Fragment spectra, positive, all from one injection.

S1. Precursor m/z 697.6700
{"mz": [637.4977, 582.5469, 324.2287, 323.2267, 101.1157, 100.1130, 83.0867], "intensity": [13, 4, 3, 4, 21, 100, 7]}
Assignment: Fragments with one fitting formula: 100.1130 C6H14N+, 83.0867 C6H11+. Retention time: 8.4 min.

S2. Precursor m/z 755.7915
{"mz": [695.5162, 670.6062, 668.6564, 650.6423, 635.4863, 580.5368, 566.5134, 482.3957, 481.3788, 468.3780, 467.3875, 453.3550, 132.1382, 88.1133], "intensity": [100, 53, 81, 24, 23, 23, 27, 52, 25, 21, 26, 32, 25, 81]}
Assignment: Fragments with one fitting formula: 132.1382 C7H18NO+, 88.1133 C5H14N+. Retention time: 8.6 min.

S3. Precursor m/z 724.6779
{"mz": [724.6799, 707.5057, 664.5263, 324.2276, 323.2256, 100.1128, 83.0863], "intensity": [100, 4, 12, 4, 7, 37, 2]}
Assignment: Fragments with one fitting formula: 100.1128 C6H14N+, 83.0863 C6H11+. Retention time: 8.8 min.

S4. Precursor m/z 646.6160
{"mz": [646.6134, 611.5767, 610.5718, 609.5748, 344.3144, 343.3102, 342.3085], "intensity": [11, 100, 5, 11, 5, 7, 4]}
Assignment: Formula candidates: C42H80NO3+, score 0.26. Retention time: 8.8 min.

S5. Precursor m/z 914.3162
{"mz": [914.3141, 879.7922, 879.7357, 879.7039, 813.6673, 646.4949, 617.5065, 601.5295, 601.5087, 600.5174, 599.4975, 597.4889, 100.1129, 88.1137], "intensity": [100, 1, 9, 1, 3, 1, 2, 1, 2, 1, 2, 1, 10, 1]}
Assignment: Fragments with one fitting formula: 100.1129 C6H14N+. Retention time: 9.0 min.

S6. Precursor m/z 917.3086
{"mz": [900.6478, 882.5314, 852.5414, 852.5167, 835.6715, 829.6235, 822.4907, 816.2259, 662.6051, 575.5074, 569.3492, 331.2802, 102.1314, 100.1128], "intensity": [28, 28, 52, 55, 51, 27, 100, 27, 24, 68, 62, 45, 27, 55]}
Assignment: Fragments with one fitting formula: 100.1128 C6H14N+. Retention time: 9.0 min.

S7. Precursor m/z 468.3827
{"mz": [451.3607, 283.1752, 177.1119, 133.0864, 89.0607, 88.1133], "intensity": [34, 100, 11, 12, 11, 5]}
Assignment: Fragments with one fitting formula: 89.0607 C4H9O2+, 88.1133 C5H14N+. Retention time: 9.3 min.

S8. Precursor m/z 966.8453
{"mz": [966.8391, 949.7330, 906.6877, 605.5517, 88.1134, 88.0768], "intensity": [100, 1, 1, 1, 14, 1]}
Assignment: Best ion formula, uncertain: C62H110NO6+. The selected precursor is its M+2 isotope peak. Retention time: 10.0 min.

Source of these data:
Run type: pooled QC
Study: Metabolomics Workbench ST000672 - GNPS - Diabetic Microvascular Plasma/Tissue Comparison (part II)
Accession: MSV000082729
